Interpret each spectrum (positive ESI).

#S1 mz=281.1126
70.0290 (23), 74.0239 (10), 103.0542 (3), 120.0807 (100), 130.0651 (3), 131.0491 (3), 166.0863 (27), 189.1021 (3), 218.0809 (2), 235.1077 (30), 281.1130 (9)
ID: Neutral losses: CH2O2 to 235.1077. [M+H]+ of C13H16N2O5; best candidate, uncertain: beta-aspartyl-phenylalanine, NC(CC(=O)NC(Cc1ccccc1)C(=O)O)C(=O)O. (p = 0.62). RT 484 s.
Candidates for C13H16N2O5 [M+H]+, with the chance of each: beta-aspartyl-phenylalanine, NC(CC(=O)NC(Cc1ccccc1)C(=O)O)C(=O)O 62% | Asp-Phe, NC(CC(=O)O)C(=O)NC(Cc1ccccc1)C(=O)O 5% | not listed 33%

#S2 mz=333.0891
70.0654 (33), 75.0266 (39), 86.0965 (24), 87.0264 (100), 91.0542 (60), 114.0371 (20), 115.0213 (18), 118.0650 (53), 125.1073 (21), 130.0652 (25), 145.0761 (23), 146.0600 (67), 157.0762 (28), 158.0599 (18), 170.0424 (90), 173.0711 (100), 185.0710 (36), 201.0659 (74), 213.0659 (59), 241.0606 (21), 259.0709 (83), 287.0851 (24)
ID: By mass alone: 157.0762 C10H9N2+, 145.0761 C9H9N2+, 130.0652 C9H8N+, 125.1073 C7H13N2+, 118.0650 C8H8N+, 91.0542 C7H7+, 86.0965 C5H12N+, 70.0654 C4H8N+. RT 492 s.

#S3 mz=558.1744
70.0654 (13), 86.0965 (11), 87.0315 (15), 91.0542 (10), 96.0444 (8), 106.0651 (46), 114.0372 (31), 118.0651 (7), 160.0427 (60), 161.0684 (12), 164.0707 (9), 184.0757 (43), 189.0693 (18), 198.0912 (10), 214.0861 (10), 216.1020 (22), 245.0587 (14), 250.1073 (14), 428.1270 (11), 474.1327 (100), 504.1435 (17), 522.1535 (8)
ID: Neutral losses: 3 H2O to 504.1435. By mass alone: 118.0651 C8H8N+, 106.0651 C7H8N+, 96.0444 C5H6NO+, 91.0542 C7H7+, 86.0965 C5H12N+, 70.0654 C4H8N+. Tentative formulas, best first: C23H32N3O11S+ 0.36. RT 495 s.

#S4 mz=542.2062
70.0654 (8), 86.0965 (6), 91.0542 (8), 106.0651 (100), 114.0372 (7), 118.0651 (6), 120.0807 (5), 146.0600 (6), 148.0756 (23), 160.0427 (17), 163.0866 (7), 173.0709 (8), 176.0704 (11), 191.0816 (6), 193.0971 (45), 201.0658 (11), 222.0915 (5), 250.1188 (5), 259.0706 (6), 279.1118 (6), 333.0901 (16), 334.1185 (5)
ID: Fragment formulas: 193.0971 C10H13N2O2+, 176.0704 C10H10NO2+, 160.0427 C6H10NO2S+, 148.0756 C9H10NO+, 106.0651 C7H8N+, 70.0654 C4H8N+. Likely formula C26H31N5O6S ([M+H]+, ion C26H32N5O6S+). (p = 0.74). RT 497 s.

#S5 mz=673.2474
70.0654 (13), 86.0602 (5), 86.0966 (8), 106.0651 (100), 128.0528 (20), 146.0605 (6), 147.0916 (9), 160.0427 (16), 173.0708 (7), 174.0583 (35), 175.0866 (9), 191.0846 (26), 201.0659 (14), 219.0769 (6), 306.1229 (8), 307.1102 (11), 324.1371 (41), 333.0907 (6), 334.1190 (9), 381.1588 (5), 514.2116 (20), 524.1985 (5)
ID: Fragments: 514.2116 C25H32N5O5S+, 324.1371 C15H22N3O3S+, 174.0583 C7H12NO2S+, 106.0651 C7H8N+. Tentatively CC1(C)SC(CNC(=O)C(NC(=O)C(NC(=O)C(N)c2ccccc2)C2NC(C(=O)O)C(C)(C)S2)c2ccccc2)NC1C(=O)O or a related isomer (C31H40N6O7S2, [M+H]+). Likely class: Carboxylic acids and derivatives. (p = 0.52). RT 500 s.
Candidates for C31H40N6O7S2 [M+H]+, with the chance of each: CC1(C)SC(CNC(=O)C(NC(=O)C(NC(=O)C(N)c2ccccc2)C2NC(C(=O)O)C(C)(C)S2)c2ccccc2)NC1C(=O)O 41% | not listed 59%

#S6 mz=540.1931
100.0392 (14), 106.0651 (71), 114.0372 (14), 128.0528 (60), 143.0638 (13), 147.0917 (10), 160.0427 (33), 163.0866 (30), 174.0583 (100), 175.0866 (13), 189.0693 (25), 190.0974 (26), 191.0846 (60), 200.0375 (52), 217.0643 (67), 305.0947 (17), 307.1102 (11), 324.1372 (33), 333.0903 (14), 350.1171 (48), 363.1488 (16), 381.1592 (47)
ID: By mass alone: 147.0917 C9H11N2+, 106.0651 C7H8N+, 100.0392 C4H6NO2+. RT 506 s.

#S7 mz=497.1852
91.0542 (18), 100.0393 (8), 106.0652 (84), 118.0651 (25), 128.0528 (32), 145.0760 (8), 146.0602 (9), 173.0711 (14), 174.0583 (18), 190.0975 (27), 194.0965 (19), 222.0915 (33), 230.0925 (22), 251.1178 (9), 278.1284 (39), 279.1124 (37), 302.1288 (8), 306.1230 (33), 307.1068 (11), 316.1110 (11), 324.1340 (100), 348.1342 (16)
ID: Tentative composition C25H29N4O5S+. (p = 0.63). RT 509 s.

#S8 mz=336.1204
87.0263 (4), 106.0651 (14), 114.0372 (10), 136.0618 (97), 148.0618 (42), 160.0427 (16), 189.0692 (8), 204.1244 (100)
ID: The ion is C18H19NNaO4+. Another ion of the same compound would help confirm this. RT 520 s.

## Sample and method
Organism: Penicillium
Instrument: Q Exactive
Run details: extract: methanol-water (1:1); method: Scherzo column, positive ESI, Q Exactive; material: fungal Filtrate
Project: Tomato Endophyte Positive Mode
